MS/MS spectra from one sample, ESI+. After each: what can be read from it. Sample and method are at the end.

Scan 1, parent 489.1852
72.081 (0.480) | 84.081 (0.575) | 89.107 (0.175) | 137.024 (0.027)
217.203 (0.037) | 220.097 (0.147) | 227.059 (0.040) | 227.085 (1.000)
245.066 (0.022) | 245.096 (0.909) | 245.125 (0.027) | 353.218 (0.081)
Possibly a dimer of the ion at 245.096. Low-mass fragments fit 89.107 C4H13N2+, 84.081 C5H10N+, 72.081 C4H10N+. Commonly read as 84.081 (lysine or pipecolate immonium), though other structures fit. Candidate ion formulas, none certain: C20H25N8O7+ 0.14. Eluted at 3.4 min.

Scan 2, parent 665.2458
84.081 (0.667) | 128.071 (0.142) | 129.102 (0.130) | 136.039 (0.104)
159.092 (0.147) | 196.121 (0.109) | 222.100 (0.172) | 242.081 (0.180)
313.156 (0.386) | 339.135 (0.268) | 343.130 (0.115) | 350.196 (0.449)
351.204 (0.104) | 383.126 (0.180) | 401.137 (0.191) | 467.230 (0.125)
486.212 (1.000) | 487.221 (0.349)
Low-mass fragments fit 159.092 C10H11N2+, 129.102 C6H13N2O+, 128.071 C6H10NO2+, 84.081 C5H10N+. Commonly read as 84.081 (lysine or pipecolate immonium), though other structures fit. Eluted at 3.5 min.

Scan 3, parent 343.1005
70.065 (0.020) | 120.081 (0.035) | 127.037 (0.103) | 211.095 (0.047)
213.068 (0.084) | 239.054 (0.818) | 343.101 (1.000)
Unknown. Eluted at 3.5 min.

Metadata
Organism: Burkholderia
Mass spectrometer: Orbitrap ID-X
Preparation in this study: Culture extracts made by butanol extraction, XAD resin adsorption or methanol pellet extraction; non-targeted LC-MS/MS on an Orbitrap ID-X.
Sample metadata: method: Orbitrap ID-X LC-MS/MS; medium: M9; extract: butanol
Title: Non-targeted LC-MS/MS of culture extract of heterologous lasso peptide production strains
